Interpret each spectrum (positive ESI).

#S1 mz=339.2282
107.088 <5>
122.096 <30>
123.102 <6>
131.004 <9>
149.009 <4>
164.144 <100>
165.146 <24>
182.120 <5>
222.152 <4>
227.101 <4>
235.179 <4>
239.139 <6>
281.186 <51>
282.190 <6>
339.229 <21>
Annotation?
Candidate ion formulas, none certain: C18H31N2O4+ 0.22. Small ions: 164.144 C11H18N+, 122.096 C8H12N+. Retention 273 s.

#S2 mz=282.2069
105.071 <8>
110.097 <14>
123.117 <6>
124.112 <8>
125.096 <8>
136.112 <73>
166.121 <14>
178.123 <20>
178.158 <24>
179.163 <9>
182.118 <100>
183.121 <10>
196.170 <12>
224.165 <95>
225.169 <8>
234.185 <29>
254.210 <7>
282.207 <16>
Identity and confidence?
Likely formula C16H27NO3 ([M+H]+, ion C16H28NO3+). Estimated probability 0.87. Retention 330 s.
Peak assignments: m/z 105.071 C8H9+; m/z 110.097 C7H12N+; m/z 123.117 C9H15+; m/z 124.112 C8H14N+; m/z 125.096 C8H13O+; m/z 136.112 C9H14N+; m/z 178.123 C11H16NO+; m/z 178.158 C12H20N+; m/z 182.118 C10H16NO2+; m/z 196.170 C12H22NO+ (loss of C4H6O2); m/z 224.165 C13H22NO2+ (loss of C3H6O); m/z 234.185 C15H24NO+ (loss of CH4O2); m/z 282.207 precursor

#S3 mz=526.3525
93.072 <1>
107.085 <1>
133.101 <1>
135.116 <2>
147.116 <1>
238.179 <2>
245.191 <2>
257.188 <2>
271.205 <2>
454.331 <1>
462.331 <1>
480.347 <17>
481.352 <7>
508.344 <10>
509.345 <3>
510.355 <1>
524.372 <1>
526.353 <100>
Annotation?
Likely formula C32H47NO5 ([M+H]+, ion C32H48NO5+). Estimated probability 0.77. Retention 350 s.
Peak assignments: m/z 107.085 C8H11+; m/z 133.101 C10H13+; m/z 135.116 C10H15+; m/z 147.116 C11H15+; m/z 238.179 C14H24NO2+; m/z 245.191 C17H25O+; m/z 271.205 C19H27O+; m/z 454.331 C29H44NO3+ (loss of C3H4O2); m/z 480.347 C31H46NO3+ (loss of CH2O2); m/z 508.344 C32H46NO4+ (loss of H2O); m/z 526.353 precursor

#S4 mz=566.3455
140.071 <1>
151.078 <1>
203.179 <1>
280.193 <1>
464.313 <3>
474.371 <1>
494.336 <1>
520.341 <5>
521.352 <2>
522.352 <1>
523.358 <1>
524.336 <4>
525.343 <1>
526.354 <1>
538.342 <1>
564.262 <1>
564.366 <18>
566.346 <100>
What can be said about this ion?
Losses from the precursor: C2H2O to 524.336, CH2O2 to 520.341. Retention 363 s.

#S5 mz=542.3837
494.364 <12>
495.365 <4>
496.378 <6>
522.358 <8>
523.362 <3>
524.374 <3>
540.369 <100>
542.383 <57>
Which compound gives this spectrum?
Tentative composition C33H52NO5+. Retention 343 s.

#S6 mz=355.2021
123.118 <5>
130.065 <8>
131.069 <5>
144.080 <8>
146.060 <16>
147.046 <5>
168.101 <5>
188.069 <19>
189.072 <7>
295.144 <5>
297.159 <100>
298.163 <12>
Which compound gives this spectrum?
Tentative composition C21H27N2O3+. Estimated probability 0.75. Retention 255 s.
Peak assignments: m/z 123.118 C9H15+; m/z 130.065 C9H8N+; m/z 131.069 C6H11O3+; m/z 144.080 C10H10N+; m/z 146.060 C9H8NO+; m/z 295.144 C18H19N2O2+ (loss of C3H8O); m/z 297.159 C18H21N2O2+ (loss of C3H6O)

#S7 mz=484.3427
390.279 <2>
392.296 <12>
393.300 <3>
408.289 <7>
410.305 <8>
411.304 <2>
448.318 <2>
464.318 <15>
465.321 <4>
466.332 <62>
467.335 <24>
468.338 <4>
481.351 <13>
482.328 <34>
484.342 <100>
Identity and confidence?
Likely formula C30H45NO4 ([M+H]+, ion C30H46NO4+). Estimated probability 0.83. Retention 310 s.
Peak assignments: m/z 392.296 C27H38NO+ (loss of C3H8O3); m/z 408.289 C27H38NO2+ (loss of C3H8O2); m/z 410.305 C27H40NO2+ (loss of C3H6O2); m/z 466.332 C30H44NO3+ (loss of H2O); m/z 484.342 precursor

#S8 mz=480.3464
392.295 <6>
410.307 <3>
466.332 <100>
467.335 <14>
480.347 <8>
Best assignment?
Candidate ion formulas, none certain: C31H46NO3+ 0.66. Top candidate: [M+H]+ of C31H45NO3. If C31H46NO3+: fragments: 466.332 C30H44NO3+, 392.295 C27H38NO+. Retention 312 s.

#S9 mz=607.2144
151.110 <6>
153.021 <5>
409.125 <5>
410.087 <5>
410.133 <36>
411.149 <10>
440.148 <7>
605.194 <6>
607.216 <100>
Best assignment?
Tentative composition C31H36NaO11+. Estimated probability 0.59. Retention 270 s.
Ranked candidates for C31H36O11 [M+Na]+: buddlenol B, COc1cc(C(O)C(CO)Oc2c(OC)cc(C3Oc4c(OC)cc(C=CCO)cc4C3CO)cc2OC)ccc1O (22%); Hedyotol C, COc1cc(C(O)C(CO)Oc2c(OC)cc(C3OCC4C(c5ccc(O)c(OC)c5)OCC34)cc2OC)ccc1O (5%); COc1cc(C(O)C(OC)Oc2c(OC)cc(C3OCC4C(c5ccc(O)c(OC)c5)OCC34)cc2OC)ccc1O (5%); not listed (68%)
Peak assignments: m/z 151.110 C8H16NaO+; m/z 409.125 C21H22NaO7+; m/z 410.133 C21H23NaO7+•; m/z 440.148 C24H24O8+•; m/z 607.216 precursor

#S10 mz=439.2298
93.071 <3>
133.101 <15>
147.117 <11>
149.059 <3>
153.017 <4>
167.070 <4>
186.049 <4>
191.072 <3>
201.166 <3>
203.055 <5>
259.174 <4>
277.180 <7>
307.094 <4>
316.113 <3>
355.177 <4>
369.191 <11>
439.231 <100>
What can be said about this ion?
Tentative composition C21H36NaO8+. Estimated probability 0.73. Retention 239 s.
Ranked candidates for C21H36O8 [M+Na]+: Dendroside a, CC1CCC2C1C1C(CCC2(O)COC2OC(CO)C(O)C(O)C2O)C1(C)CO (13%); not listed (87%)
Peak assignments: m/z 133.101 C10H13+; m/z 147.117 C11H15+; m/z 149.059 C9H9O2+; m/z 167.070 C9H11O3+; m/z 203.055 C8H11O6+; m/z 277.180 C17H25O3+; m/z 369.191 C19H29O7+ (loss of C2H7NaO); m/z 439.231 precursor

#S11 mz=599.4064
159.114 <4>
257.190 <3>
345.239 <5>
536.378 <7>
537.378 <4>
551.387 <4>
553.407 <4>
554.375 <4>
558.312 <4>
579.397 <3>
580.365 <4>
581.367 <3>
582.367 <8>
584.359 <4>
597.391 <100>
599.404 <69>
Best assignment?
Tentative composition C35H55N2O6+. A better scan would help confirm this. Retention 361 s.

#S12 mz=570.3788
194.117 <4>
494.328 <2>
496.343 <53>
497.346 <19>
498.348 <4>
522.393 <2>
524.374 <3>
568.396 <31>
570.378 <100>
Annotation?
Tentative composition C34H52NO6+. Estimated probability 0.53. Retention 369 s.
Peak assignments: m/z 194.117 C11H16NO2+; m/z 494.328 C31H44NO4+ (loss of C3H8O2); m/z 496.343 C31H46NO4+ (loss of C3H6O2); m/z 524.374 C33H50NO4+ (loss of CH2O2); m/z 570.378 precursor

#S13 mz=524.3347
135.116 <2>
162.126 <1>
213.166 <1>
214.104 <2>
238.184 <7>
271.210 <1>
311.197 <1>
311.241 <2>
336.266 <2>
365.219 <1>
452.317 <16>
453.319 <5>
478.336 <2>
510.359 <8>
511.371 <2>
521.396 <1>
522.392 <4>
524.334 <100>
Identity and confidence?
Ion formula C30H47NNaO5+; adduct and structure open. This ion alone may not settle the call. Retention 363 s.

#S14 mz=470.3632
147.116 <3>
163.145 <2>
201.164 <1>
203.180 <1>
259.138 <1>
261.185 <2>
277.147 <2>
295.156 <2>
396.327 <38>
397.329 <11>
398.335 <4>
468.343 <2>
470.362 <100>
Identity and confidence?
Likely formula C30H47NO3 ([M+H]+, ion C30H48NO3+). Class: Steroids and steroid derivatives. Estimated probability 0.83. Retention 339 s.
Ranked candidates for C30H47NO3 [M+H]+: CCC(=O)OC1CCC2(C)C(=CCC3C2CCC2(C)C3CC3OC4(CCC(C)CN4)C(C)C32)C1 (5%); CCC(=O)OC1CCC2(C)C(C1)C(=O)CC1C3CCC4C(C)C5CCC(C)CN5CC4C3CC12 (in silico) (5%); not listed (90%)
Peak assignments: m/z 261.185 C17H25O2+; m/z 396.327 C27H42NO+ (loss of C3H6O2); m/z 470.362 precursor

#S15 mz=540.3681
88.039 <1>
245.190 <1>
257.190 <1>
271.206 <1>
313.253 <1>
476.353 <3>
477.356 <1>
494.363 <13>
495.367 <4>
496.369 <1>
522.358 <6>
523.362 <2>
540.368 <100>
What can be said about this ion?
Likely formula C33H49NO5 ([M+H]+, ion C33H50NO5+). Estimated probability 0.77. Retention 354 s.
Peak assignments: m/z 88.039 C3H6NO2+; m/z 245.190 C17H25O+; m/z 257.190 C18H25O+; m/z 313.253 C22H33O+; m/z 476.353 C32H46NO2+ (loss of CH2O2 + H2O); m/z 494.363 C32H48NO3+ (loss of CH2O2); m/z 522.358 C33H48NO4+ (loss of H2O); m/z 540.368 precursor

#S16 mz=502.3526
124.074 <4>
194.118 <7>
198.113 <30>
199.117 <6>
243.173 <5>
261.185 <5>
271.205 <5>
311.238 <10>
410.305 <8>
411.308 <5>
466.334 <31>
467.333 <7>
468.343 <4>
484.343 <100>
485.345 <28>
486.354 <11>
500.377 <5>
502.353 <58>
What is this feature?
Likely formula C30H47NO5 ([M+H]+, ion C30H48NO5+). Estimated probability 0.73. Retention 326 s.
Peak assignments: m/z 194.118 C11H16NO2+; m/z 198.113 C10H16NO3+; m/z 261.185 C17H25O2+; m/z 271.205 C19H27O+; m/z 311.238 C22H31O+; m/z 410.305 C27H40NO2+ (loss of C3H8O3); m/z 466.334 C30H44NO3+ (loss of 2 H2O); m/z 484.343 C30H46NO4+ (loss of H2O); m/z 502.353 precursor

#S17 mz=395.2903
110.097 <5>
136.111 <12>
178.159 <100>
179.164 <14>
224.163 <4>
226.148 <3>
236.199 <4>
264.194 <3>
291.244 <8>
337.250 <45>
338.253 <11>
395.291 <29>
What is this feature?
Tentative composition C22H39N2O4+. Estimated probability 0.59. Retention 353 s.
Peak assignments: m/z 110.097 C7H12N+; m/z 178.159 C12H20N+; m/z 291.244 C18H31N2O+; m/z 337.250 C19H33N2O3+ (loss of C3H6O); m/z 395.291 precursor

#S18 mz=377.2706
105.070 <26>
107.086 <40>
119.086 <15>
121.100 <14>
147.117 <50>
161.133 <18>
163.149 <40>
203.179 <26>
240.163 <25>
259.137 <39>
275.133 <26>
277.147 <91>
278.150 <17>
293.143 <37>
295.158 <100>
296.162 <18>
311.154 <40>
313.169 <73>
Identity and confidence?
Small ions: 163.149 C12H19+, 161.133 C12H17+, 147.117 C11H15+, 119.086 C9H11+, 107.086 C8H11+, 105.070 C8H9+. Retention 340 s.

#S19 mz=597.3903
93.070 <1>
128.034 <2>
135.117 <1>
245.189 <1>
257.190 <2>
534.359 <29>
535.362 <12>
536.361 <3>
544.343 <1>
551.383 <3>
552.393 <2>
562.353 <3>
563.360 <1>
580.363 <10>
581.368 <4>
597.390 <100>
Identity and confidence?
Tentative composition C35H53N2O6+. Estimated probability 0.59. Retention 351 s.
Peak assignments: m/z 93.070 C7H9+; m/z 128.034 C5H6NO3+; m/z 245.189 C17H25O+; m/z 257.190 C18H25O+; m/z 534.359 C34H48NO4+ (loss of CH5NO2); m/z 551.383 C34H51N2O4+ (loss of CH2O2); m/z 562.353 C35H48NO5+ (loss of H2O + NH3); m/z 580.363 C35H50NO6+ (loss of NH3); m/z 597.390 precursor

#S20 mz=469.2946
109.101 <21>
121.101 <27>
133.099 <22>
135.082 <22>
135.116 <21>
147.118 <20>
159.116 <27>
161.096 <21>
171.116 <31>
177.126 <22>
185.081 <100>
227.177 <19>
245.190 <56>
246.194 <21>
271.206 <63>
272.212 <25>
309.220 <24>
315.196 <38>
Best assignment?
Ion formula C29H41O5+; adduct and structure open. This ion alone may not settle the call. Retention 369 s.

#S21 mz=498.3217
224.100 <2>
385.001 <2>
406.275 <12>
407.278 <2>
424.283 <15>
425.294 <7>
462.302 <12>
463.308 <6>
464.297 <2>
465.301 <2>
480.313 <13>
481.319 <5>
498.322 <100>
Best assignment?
Likely formula C30H43NO5 ([M+H]+, ion C30H44NO5+). Estimated probability 0.80. Retention 274 s.
Peak assignments: m/z 406.275 C27H36NO2+ (loss of C3H8O3); m/z 425.294 C27H39NO3+•; m/z 462.302 C30H40NO3+ (loss of 2 H2O); m/z 480.313 C30H42NO4+ (loss of H2O); m/z 498.322 precursor

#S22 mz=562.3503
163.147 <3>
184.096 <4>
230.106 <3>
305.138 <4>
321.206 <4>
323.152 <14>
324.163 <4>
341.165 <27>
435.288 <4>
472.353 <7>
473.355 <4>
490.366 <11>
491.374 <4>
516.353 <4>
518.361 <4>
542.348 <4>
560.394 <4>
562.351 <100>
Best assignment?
Tentative composition C33H49NNaO5+. This ion alone may not settle the call. Retention 345 s.

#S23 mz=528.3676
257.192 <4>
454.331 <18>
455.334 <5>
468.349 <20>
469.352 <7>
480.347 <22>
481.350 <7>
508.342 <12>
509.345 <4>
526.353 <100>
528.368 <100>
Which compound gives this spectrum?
Likely formula C32H49NO5 ([M+H]+, ion C32H50NO5+). Retention 337 s.

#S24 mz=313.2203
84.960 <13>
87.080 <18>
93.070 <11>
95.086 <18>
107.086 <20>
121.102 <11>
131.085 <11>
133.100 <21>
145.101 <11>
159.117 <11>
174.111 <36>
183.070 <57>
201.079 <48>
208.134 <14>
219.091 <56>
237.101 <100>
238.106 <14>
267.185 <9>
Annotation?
Small ions: 121.102 C9H13+, 107.086 C8H11+, 95.086 C7H11+, 93.070 C7H9+. Retention 314 s.

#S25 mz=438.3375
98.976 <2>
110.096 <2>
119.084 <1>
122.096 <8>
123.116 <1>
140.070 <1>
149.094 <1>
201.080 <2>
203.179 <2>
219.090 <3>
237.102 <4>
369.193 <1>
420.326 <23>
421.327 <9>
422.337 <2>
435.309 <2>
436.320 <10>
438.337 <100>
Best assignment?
Tentative composition C29H44NO2+. Estimated probability 0.55. Retention 314 s.
Peak assignments: m/z 110.096 C7H12N+; m/z 122.096 C8H12N+; m/z 123.116 C9H15+; m/z 140.070 C7H10NO2+; m/z 203.179 C15H23+; m/z 420.326 C29H42NO+ (loss of H2O); m/z 438.337 precursor

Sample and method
Source: Acinonyx jubatus
Acquired on: maXis
Study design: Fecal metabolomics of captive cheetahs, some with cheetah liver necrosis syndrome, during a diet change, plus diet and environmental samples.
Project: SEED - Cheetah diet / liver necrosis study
Keywords: cheetah, liver, diet, food, fecal
